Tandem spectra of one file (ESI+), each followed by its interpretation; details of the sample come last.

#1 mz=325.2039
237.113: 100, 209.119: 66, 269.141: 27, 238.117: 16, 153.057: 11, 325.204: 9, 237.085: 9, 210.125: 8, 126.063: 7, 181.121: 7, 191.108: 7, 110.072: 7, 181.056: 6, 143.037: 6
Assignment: Tentative composition C18H29O5+. This scan alone may not settle the call. Retention 269 s.

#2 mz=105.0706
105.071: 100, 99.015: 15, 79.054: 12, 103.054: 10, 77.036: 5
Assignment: Tentative composition C8H9+. Retention 291 s.

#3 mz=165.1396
111.118: 100 (C8H15+ loss of C2H2N2), 138.128: 77 (C9H16N+ loss of HCN), 82.066: 49 (C5H8N+ loss of C5H9N), 141.074: 33, 96.080: 29 (C6H10N+ loss of C4H7N), 129.066: 26, 150.077: 16, 124.087: 16, 120.059: 14, 135.055: 13, 119.041: 13, 142.966: 13, 138.103: 12, 98.092: 11
Assignment: Tentative composition C10H17N2+. Retention 201 s.

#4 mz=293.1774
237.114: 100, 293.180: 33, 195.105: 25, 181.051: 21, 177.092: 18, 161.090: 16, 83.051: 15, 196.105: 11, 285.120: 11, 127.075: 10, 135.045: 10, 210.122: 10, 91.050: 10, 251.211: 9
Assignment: Tentative composition C17H25O4+. This scan alone may not settle the call. Retention 298 s.

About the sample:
Sample origin: Escherichia coli
Mass spectrometer: maXis 4G
Preparation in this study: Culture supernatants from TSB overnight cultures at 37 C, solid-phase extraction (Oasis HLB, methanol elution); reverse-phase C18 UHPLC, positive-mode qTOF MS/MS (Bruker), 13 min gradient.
Material: culture supernatant
Medium: tryptic soy broth
Extract: solid-phase extraction, methanol eluate
Study: AMG Bloom Attack
Tags: bacteria, cultures, bloom
